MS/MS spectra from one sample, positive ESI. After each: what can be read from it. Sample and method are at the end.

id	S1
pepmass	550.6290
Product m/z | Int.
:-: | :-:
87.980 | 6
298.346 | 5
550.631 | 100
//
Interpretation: Tentative composition C38H80N+. A better scan would help confirm this. RT = 12.1 min

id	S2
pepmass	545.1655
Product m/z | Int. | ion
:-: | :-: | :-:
120.086 | 7 | 
145.029 | 10 | C9H5O2+
163.037 | 46 | 
164.045 | 7 | 
177.056 | 18 | 
182.120 | 7 | 
189.055 | 8 | C11H9O3+
191.070 | 100 | C11H11O3+
192.074 | 12 | 
193.084 | 5 | 
195.089 | 7 | 
286.104 | 6 | 
323.094 | 6 | 
350.097 | 9 | 
351.081 | 11 | 
526.171 | 7 | 
542.198 | 7 | 
543.237 | 15 | 
//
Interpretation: Likely formula C27H28O12 ([M+H]+, ion C27H29O12+). Likely class: Organooxygen compounds. A better scan would help confirm this. (p = 0.92). RT = 4.5 min.
Candidates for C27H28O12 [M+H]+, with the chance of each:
COc1ccc(C=CC(=O)OC2C(O)CC(O)(C(=O)O)CC2OC(=O)C=Cc2ccc(O)c(O)c2)cc1OC (in silico), p=0.06
COc1ccc(C=CC(=O)OC2CC(O)(C(=O)O)CC(O)C2OC(=O)C=Cc2ccc(O)c(OC)c2)cc1O, p=0.05
something else, p=0.89

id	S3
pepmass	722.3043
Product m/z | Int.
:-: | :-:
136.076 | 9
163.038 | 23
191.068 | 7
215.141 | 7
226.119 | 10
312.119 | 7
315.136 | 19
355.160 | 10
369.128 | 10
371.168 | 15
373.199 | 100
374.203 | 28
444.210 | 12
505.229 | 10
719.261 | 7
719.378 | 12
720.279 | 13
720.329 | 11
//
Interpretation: Small ions: 136.076 C8H10NO+. RT = 4.6 min

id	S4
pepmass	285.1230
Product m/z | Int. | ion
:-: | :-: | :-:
111.056 | 6 | 
149.056 | 6 | 
163.038 | 9 | 
195.092 | 100 | C13H11N2+
196.093 | 13 | 
206.088 | 6 | 
213.096 | 6 | 
223.085 | 7 | 
224.093 | 7 | 
225.103 | 7 | C14H13N2O+
228.104 | 6 | 
229.099 | 32 | 
230.106 | 14 | 
240.066 | 6 | C14H10NO3+
244.099 | 6 | 
283.111 | 11 | 
283.143 | 12 | 
285.123 | 29 | C16H17N2O3+ (precursor)
//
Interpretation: Tentative composition C16H17N2O3+. (p = 0.54). RT = 3.5 min

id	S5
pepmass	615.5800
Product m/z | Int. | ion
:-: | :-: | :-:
152.965 | 2 | 
215.998 | 2 | 
220.952 | 3 | 
559.517 | 12 | C34H68N2NaO2+
560.520 | 5 | 
615.580 | 100 | C38H76N2NaO2+ (precursor)
//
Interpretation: Tentative composition C38H76N2NaO2+. (p = 0.64). RT = 12.0 min.
Candidates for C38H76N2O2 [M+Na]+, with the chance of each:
CCCCCCCCCCCCCCCCCC(=O)NCCNC(=O)CCCCCCCCCCCCCCCCC, p=0.30
CCCCCCCCCCCCCC(=O)N(CCN(C(=O)CCCCCCCCCCCCC)C(C)(C)C)C(C)(C)C, p=0.04
something else, p=0.66

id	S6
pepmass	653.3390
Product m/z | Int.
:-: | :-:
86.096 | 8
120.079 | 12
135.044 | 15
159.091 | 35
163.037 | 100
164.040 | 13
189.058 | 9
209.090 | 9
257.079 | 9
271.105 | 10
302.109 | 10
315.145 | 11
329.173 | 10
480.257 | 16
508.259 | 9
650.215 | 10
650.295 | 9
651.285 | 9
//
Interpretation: Small ions: 159.091 C10H11N2+, 86.096 C5H12N+. RT = 4.1 min

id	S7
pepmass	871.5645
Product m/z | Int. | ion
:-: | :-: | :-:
185.165 | 8 | C10H21N2O+
199.180 | 11 | C11H23N2O+
213.160 | 36 | C11H21N2O2+
214.163 | 9 | 
227.176 | 14 | C12H23N2O2+
320.160 | 58 | C16H22N3O4+
326.245 | 97 | C17H32N3O3+
327.248 | 19 | 
340.258 | 21 | 
411.335 | 19 | 
433.245 | 13 | 
439.329 | 100 | 
440.331 | 23 | 
453.346 | 11 | 
524.412 | 12 | C23H54N7O6+
552.413 | 41 | C29H54N5O5+
553.413 | 18 | 
871.563 | 17 | C45H75N8O9+ (precursor)
//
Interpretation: Likely formula C45H74N8O9 ([M+H]+, ion C45H75N8O9+). (p = 0.75). RT = 5.2 min

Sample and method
Source given for the study: food metagenome
Mass spectrometer: maXis
Preparation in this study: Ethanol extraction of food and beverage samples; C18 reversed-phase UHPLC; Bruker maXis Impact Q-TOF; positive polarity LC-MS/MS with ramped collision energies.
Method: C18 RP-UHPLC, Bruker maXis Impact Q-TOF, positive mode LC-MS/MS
Extract: ethanol
Material: food and beverage
Dataset: Global Foodomics dataset 3500
Accession: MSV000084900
